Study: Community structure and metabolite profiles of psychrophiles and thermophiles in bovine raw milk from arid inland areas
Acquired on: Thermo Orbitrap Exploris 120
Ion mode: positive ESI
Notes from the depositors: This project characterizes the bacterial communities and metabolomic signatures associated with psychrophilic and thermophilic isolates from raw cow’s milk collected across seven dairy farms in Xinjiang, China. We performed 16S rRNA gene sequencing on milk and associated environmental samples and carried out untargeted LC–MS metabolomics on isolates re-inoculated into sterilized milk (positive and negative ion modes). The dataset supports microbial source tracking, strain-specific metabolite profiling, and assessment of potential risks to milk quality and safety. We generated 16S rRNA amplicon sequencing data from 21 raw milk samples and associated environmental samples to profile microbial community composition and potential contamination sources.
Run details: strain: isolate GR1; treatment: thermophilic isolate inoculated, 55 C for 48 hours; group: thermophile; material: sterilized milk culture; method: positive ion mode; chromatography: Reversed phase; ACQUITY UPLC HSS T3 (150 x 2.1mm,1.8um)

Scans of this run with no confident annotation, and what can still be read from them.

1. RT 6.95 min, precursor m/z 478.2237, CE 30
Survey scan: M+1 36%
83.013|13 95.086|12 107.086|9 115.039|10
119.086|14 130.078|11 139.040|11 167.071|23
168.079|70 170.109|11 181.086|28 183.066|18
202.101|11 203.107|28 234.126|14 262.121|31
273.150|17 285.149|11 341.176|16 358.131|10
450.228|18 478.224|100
Likely formula C28H31NO6 ([M+H]+, ion C28H32NO6+). Likely class: Prenol lipids. Confidence 0.90.
Peaks: 83.013 C4H3O2+; 95.086 C7H11+; 107.086 C8H11+; 115.039 C5H7O3+; 119.086 C9H11+; 130.078 C10H10+•; 139.040 C7H7O3+; 167.071 C9H11O3+; 168.079 C9H12O3+•; 170.109 C13H14+•; 181.086 C10H13O3+; 183.066 C9H11O4+; 203.107 C13H15O2+; 234.126 C14H18O3+•; 262.121 C15H18O4+•; 273.150 C17H21O3+; 285.149 C18H21O3+; 341.176 C21H25O4+; 450.228 C27H32NO5+ loss of CO; 478.224 precursor
Chance of each structure for C28H31NO6 [M+H]+: Spectinabilin, COc1oc(C2CC(=CC(C)=CC(C)=CC(C)=Cc3ccc([N+](=O)[O-])cc3)CO2)c(C)c(=O)c1C: 0.49; COc1oc(C2CC3(CO2)C2C(C)=CC(C)=CC2(C)C3c2ccc([N+](=O)[O-])cc2)c(C)c(=O)c1C: 0.15; something else: 0.36

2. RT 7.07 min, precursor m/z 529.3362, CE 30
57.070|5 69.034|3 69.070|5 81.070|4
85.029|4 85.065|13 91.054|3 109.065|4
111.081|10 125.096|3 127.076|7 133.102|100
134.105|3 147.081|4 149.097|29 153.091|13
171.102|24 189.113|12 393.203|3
Candidate ion formulas, none certain: C32H49O4S+ (score 0.32, explains 94%); C26H50NaO9+ (score 0.10, explains 94%). Small ions: 171.102 C9H15O3+, 153.091 C9H13O2+, 149.097 C10H13O+, 133.102 C10H13+, 127.076 C7H11O2+, 111.081 C7H11O+, 85.065 C5H9O+, 69.070 C5H9+, 57.070 C4H9+.

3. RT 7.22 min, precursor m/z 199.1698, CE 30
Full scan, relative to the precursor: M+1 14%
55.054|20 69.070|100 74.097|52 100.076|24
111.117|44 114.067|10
Likely formula C12H22O2 ([M+H]+, ion C12H23O2+). Confidence 0.87.
Peaks: 55.054 C4H7+; 69.070 C5H9+; 111.117 C8H15+ loss of C4H8O2

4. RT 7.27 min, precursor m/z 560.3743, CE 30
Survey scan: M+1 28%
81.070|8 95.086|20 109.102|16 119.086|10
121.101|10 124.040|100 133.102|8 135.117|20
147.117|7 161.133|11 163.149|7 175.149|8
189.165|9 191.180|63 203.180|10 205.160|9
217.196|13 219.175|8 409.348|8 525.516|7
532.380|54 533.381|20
Candidate ion formulas, none certain: C36H50NO4+ (score 0.65, explains 91%). Under C36H50NO4+: fragment formulas: 532.380 C35H50NO3+, 409.348 C29H45O+, 219.175 C15H23O+, 217.196 C16H25+, 205.160 C14H21O+, 203.180 C15H23+, 191.180 C14H23+, 189.165 C14H21+, 175.149 C13H19+, 163.149 C12H19+, 161.133 C12H17+, 147.117 C11H15+, 135.117 C10H15+, 133.102 C10H13+, 124.040 C6H6NO2+, 121.101 C9H13+, 119.086 C9H11+, 109.102 C8H13+, 95.086 C7H11+, 81.070 C6H9+. Precursor loses CO to 532.380.

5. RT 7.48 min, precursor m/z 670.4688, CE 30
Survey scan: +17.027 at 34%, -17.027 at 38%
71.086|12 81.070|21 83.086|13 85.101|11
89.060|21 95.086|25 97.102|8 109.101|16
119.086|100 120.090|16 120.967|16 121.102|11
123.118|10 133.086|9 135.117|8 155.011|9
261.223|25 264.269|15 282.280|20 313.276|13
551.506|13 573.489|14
Small ions: 135.117 C10H15+, 133.086 C6H13O3+, 123.118 C9H15+, 121.102 C9H13+, 119.086 C9H11+, 109.101 C8H13+, 97.102 C7H13+, 95.086 C7H11+, 89.060 C4H9O2+, 85.101 C6H13+, 83.086 C6H11+, 81.070 C6H9+, 71.086 C5H11+. Possible markers: 89.060 (polyethylene glycol unit).

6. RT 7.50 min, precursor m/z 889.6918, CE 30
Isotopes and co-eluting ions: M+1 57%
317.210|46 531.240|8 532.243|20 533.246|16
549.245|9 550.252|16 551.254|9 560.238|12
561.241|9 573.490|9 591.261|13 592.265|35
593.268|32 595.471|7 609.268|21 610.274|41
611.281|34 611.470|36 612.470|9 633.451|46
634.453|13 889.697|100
Best ion formula, uncertain: C55H94NaO7+.
